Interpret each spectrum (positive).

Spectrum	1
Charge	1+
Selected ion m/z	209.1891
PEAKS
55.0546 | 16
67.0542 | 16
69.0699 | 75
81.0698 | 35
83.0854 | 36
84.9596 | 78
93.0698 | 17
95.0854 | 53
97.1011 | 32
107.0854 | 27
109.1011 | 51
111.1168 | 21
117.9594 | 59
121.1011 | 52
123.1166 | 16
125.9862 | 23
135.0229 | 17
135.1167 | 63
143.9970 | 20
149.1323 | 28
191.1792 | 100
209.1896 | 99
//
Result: C14H25O+; most likely C14H26O2 as [M+H-H2O]+. No structure assigned. Class: Fatty Acyls. tR 6.5 min.
Assigned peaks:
  209.1896 = C14H25O+ precursor
  191.1792 = C14H23+
  149.1323 = C11H17+
  135.1167 = C10H15+
  123.1166 = C9H15+
  121.1011 = C9H13+
  111.1168 = C8H15+
  109.1011 = C8H13+
  107.0854 = C8H11+
  97.1011 = C7H13+
  95.0854 = C7H11+
  93.0698 = C7H9+
  83.0854 = C6H11+
  81.0698 = C6H9+
  69.0699 = C5H9+
  67.0542 = C5H7+
  55.0546 = C4H7+

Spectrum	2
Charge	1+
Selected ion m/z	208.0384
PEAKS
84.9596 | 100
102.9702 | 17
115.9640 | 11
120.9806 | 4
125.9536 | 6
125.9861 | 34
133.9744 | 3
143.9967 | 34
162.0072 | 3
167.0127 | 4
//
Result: Probably not a sample metabolite as such: calcium adduct ion, CaC7H10N3O2+. tR 6.3 min.

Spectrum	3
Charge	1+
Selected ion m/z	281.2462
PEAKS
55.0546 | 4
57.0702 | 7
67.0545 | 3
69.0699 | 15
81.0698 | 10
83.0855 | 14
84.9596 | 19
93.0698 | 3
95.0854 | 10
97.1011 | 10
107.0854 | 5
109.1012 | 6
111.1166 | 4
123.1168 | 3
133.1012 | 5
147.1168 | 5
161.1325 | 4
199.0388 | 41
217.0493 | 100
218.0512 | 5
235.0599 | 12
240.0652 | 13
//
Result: The ion is C18H33O2+. Much of the strong signal is not assigned to this ion. tR 6.5 min.

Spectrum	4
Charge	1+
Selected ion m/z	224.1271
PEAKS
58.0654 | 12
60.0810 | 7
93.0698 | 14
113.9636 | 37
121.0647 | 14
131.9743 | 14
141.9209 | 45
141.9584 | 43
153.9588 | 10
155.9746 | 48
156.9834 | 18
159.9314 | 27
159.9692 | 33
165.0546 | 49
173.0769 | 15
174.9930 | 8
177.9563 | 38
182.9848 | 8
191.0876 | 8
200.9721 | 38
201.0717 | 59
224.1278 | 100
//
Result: Ion formula probably C12H18NO3+. The call may need more than this one scan. Much of the strong signal is not assigned to this ion. tR 6.4 min.

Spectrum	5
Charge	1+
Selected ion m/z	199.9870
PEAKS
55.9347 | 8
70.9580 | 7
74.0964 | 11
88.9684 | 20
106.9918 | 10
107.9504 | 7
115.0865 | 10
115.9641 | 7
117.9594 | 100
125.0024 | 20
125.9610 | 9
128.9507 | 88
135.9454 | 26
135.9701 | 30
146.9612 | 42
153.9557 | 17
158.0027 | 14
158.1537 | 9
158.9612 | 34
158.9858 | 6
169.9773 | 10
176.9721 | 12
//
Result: Reads as inorganic or metal-containing ion. tR 6.3 min.

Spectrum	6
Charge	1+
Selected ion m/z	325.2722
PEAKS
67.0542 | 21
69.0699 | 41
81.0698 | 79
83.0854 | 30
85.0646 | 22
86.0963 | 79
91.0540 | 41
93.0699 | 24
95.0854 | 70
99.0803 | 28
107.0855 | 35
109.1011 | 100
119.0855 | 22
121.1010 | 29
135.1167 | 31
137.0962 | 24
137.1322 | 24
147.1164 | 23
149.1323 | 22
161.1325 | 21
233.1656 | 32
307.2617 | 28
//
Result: Neutral losses: H2O to 307.2617. Fragments with one fitting formula: 149.1323 C11H17+, 137.1322 C10H17+, 137.0962 C9H13O+, 135.1167 C10H15+, 121.1010 C9H13+, 119.0855 C9H11+, 109.1011 C8H13+, 107.0855 C8H11+, 99.0803 C6H11O+, 95.0854 C7H11+, 93.0699 C7H9+, 91.0540 C7H7+, 86.0963 C5H12N+, 85.0646 C5H9O+, 83.0854 C6H11+, 81.0698 C6H9+, 69.0699 C5H9+, 67.0542 C5H7+. tR 6.4 min.

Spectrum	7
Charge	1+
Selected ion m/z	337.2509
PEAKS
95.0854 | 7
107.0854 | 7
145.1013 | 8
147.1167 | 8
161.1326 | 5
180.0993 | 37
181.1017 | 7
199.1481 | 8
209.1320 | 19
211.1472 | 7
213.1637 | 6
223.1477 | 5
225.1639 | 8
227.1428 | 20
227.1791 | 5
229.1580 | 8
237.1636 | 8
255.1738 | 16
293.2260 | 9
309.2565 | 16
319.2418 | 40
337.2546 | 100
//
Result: Neutral losses: H2O to 319.2418, CO to 309.2565. Fragments with one fitting formula: 161.1326 C12H17+, 147.1167 C11H15+, 145.1013 C11H13+, 107.0854 C8H11+, 95.0854 C7H11+. tR 6.2 min.

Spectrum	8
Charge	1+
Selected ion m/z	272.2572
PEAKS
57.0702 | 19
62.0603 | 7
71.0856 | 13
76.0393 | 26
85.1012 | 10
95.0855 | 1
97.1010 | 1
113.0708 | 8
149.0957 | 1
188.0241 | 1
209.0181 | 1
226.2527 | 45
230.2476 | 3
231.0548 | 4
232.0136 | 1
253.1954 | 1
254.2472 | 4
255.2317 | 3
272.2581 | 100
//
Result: Tentatively 2-(tetradecylamino)acetic acid, CCCCCCCCCCCCCCNCC(=O)O or a related isomer (C16H33NO2, [M+H]+). Class: Carboxylic acids and derivatives. tR 6.2 min.
Assigned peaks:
  272.2581 = C16H34NO2+ precursor
  255.2317 = C16H31O2+
  254.2472 = C16H32NO+
  230.2476 = C14H32NO+
  226.2527 = C15H32N+
  85.1012 = C6H13+
  76.0393 = C2H6NO2+
  71.0856 = C5H11+
  62.0603 = C2H8NO+
  57.0702 = C4H9+
Candidates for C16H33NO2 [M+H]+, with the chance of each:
  2-(tetradecylamino)acetic acid, CCCCCCCCCCCCCCNCC(=O)O, p=0.50
  something else, p=0.50

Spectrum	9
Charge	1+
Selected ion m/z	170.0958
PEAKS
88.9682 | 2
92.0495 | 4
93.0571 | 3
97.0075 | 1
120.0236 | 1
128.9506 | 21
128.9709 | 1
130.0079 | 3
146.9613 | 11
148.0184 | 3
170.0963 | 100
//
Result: Ion formula probably C12H12N+. tR 6.3 min.

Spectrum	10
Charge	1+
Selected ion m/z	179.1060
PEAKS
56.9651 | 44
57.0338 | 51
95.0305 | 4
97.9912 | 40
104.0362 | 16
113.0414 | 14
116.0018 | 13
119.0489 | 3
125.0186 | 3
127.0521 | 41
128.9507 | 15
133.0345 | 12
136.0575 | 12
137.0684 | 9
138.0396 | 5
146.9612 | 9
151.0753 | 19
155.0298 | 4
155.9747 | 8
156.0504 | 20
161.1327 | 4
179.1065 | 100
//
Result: Ion formula probably C11H15O2+. The call may need more than this one scan. Much of the strong signal is not assigned to this ion. tR 6.0 min.

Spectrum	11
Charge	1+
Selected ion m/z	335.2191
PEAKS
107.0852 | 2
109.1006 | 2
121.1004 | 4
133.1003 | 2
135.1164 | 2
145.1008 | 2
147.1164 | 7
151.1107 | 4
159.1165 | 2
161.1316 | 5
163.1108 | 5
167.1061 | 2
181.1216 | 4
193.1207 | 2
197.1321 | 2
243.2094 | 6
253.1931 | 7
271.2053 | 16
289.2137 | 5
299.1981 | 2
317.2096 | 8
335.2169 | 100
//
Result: Neutral losses: H2O to 317.2096, 2 H2O to 299.1981, CH2O2 to 289.2137, CH2O2 + H2O to 271.2053. Fragments with one fitting formula: 135.1164 C10H15+, 109.1006 C8H13+, 107.0852 C8H11+. tR 6.0 min.

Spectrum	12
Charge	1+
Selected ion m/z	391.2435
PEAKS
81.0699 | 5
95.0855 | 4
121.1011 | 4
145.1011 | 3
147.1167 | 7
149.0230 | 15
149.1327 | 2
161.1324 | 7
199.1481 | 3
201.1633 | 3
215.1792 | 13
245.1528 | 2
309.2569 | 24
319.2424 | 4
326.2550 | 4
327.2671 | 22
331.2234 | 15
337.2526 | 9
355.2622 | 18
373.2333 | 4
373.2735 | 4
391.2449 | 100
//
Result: C21H36NaO5+; most likely C21H36O5 as [M+Na]+. No structure assigned. tR 6.3 min.

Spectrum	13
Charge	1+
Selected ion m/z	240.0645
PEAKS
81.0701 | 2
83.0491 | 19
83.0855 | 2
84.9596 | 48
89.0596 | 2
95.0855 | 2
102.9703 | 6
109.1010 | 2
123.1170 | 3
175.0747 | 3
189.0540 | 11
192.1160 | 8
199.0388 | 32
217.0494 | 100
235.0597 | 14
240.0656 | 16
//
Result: Probably not a sample metabolite as such: calcium adduct ion, CaC8H14N3O3+. tR 6.1 min.

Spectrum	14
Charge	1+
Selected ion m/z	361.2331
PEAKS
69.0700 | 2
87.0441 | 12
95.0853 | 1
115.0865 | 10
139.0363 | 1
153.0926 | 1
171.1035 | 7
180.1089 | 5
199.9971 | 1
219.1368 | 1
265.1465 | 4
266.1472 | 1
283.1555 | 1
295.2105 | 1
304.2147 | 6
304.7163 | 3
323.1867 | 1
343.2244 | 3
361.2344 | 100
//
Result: Ion formula probably C20H34NaO4+. A better scan would help confirm this. tR 6.2 min.

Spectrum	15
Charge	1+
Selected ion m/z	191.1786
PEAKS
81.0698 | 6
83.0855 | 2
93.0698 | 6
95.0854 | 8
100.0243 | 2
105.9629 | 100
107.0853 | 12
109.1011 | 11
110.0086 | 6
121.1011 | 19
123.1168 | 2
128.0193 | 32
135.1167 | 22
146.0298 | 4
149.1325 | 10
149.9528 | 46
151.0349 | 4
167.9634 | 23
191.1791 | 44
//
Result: Ion formula probably C14H23+. Much of the strong signal is not assigned to this ion. tR 6.5 min.

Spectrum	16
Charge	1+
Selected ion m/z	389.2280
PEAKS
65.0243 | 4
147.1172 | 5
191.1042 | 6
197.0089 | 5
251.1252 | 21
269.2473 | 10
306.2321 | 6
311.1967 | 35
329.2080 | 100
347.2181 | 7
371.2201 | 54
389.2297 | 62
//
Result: C21H34NaO5+; most likely C21H34O5 as [M+Na]+. No structure assigned. tR 6.4 min.
Assigned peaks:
  389.2297 = C21H34NaO5+ precursor
  371.2201 = C21H32NaO4+
  347.2181 = C19H32NaO4+
  329.2080 = C19H30NaO3+
  311.1967 = C19H28NaO2+
  269.2473 = C17H33O2+
  251.1252 = C12H20NaO4+
  191.1042 = C10H16NaO2+
  147.1172 = C11H15+
Candidates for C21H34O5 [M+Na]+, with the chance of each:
  CCC=CCC(C=CC1OC1CCCCCCCC(=O)OC)OC(C)=O, p=0.16
  something else, p=0.84

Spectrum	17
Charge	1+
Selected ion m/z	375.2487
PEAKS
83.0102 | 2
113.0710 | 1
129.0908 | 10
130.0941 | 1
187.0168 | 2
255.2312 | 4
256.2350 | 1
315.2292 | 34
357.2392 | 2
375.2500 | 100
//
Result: Ion formula probably C21H36NaO4+. tR 6.3 min.
Assigned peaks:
  375.2500 = C21H36NaO4+ precursor
  357.2392 = C21H34NaO3+
  315.2292 = C19H32NaO2+
  255.2312 = C16H31O2+
  129.0908 = C7H13O2+
  83.0102 = C2H4NaO2+

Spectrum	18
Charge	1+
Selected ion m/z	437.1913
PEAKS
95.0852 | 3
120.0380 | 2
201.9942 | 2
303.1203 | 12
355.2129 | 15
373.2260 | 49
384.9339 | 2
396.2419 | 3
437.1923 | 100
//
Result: Ion formula probably C24H30NaO6+. This ion alone may not settle the call. tR 6.5 min.

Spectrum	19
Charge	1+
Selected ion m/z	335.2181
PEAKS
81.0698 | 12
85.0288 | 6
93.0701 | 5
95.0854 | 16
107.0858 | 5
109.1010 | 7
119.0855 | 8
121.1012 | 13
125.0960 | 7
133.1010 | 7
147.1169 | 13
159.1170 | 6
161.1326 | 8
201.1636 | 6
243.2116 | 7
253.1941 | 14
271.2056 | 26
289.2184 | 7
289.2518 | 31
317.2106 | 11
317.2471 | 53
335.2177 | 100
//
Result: Ion formula probably C18H32NaO4+. A better scan would help confirm this. tR 6.4 min.

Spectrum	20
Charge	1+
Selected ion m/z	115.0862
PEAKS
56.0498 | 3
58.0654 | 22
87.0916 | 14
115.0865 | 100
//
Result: [M+H]+ of C5H10N2O; best candidate, uncertain: 1,3-Dimethyl-2-imidazolidinone, CN1CCN(C)C1=O. tR 6.1 min.
Assigned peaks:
  115.0865 = C5H11N2O+ precursor
  87.0916 = C4H11N2+
  58.0654 = C3H8N+
  56.0498 = C3H6N+
Candidates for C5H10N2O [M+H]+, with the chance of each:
  1,3-Dimethyl-2-imidazolidinone, CN1CCN(C)C1=O, p=0.68
  1-methylpiperazin-2-one, CN1CCNCC1=O, p=0.07
  something else, p=0.25

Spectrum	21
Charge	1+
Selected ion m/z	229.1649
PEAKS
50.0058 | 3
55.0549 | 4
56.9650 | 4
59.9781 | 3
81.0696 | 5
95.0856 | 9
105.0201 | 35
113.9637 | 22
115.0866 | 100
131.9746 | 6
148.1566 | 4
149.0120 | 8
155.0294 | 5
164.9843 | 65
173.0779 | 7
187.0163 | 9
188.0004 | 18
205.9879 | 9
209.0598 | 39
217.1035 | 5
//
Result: The ion is C10H21N4O2+. A better scan would help confirm this. tR 6.2 min.

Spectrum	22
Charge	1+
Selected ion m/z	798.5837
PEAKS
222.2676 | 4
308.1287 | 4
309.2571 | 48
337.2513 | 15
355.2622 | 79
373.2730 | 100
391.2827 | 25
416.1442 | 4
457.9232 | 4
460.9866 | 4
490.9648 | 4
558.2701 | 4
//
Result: Likely 12-Ketolithocholic acid, CC(CCC(=O)O)C1CCC2C3CCC4CC(O)CCC4(C)C3CC(=O)C12C or a close isomer (C24H38O4, [2M+NH4]+). Class: Steroids and steroid derivatives. This ion alone may not settle the call. tR 6.2 min.
Assigned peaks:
  391.2827 = C24H39O4+
  373.2730 = C24H37O3+
  355.2622 = C24H35O2+
  337.2513 = C24H33O+
  309.2571 = C23H33+

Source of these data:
Organism: Mandrillus sphinx
Instrument: Q Exactive
Study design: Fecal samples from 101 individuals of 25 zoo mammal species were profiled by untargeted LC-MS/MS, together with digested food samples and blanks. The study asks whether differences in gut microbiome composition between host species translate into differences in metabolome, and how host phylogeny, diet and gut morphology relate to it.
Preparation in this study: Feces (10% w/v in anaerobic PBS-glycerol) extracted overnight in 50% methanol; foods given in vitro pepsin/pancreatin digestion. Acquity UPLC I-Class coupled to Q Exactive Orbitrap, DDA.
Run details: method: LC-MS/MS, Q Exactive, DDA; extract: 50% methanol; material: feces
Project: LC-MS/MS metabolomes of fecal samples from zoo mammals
